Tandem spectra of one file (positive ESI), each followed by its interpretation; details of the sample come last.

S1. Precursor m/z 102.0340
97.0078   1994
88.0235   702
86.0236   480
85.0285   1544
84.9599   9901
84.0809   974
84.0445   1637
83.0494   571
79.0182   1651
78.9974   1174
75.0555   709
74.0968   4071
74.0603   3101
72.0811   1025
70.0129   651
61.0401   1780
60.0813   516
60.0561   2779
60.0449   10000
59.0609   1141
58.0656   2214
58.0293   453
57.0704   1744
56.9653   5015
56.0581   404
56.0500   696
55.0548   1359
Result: No confident formula. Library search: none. Elutes at 0.9 min.

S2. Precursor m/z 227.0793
227.0794   10000 C11H12N2NaO2+ (precursor)
210.0529   2874 C11H9NNaO2+ (loss of NH3)
208.9431   518
182.0574   2101 C10H9NNaO+ (loss of CH3NO)
181.9510   446
163.9405   1053
159.1843   425
149.0600   4282 C9H9O2+ (loss of C2H3N2Na)
133.9060   418
128.9508   463
116.0708   467 C5H10NO2+
105.0337   1232 C7H5O+
96.0057   2988 C2H3NNaO2+
90.9769   2080
87.0442   1004 C4H7O2+
58.0658   521 C3H8N+
55.0354   390
Result: Tentatively Tryptophan, NC(Cc1c[nH]c2ccccc12)C(=O)O (C11H12N2O2, [M+Na]+). Class: Indoles and derivatives. Elutes at 0.9 min.
Structure candidates for C11H12N2O2 [M+Na]+, most likely first: Tryptophan, NC(Cc1c[nH]c2ccccc12)C(=O)O: 0.56 | Isotryptophan, NC(Cc1cc2ccccc2[nH]1)C(=O)O: 0.03 | other: 0.41

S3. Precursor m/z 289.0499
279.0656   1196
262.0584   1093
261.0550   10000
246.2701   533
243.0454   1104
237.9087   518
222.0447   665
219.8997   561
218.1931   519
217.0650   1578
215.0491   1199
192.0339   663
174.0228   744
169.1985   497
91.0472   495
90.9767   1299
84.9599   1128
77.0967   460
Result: Losses from the precursor: CO to 261.0550, CH2O2 to 243.0454, C2H2O3 to 215.0491. No confident formula. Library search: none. Elutes at 0.9 min.

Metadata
Source: Mus musculus
MS platform: Q Exactive
Preparation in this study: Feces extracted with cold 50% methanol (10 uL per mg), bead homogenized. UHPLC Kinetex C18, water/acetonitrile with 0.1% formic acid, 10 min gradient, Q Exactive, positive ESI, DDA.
Method: C18 positive mode DDA Q Exactive
Material: serum
Dataset: Maternal Infant Mouse Antibiotics
Keywords: antibiotics, milk
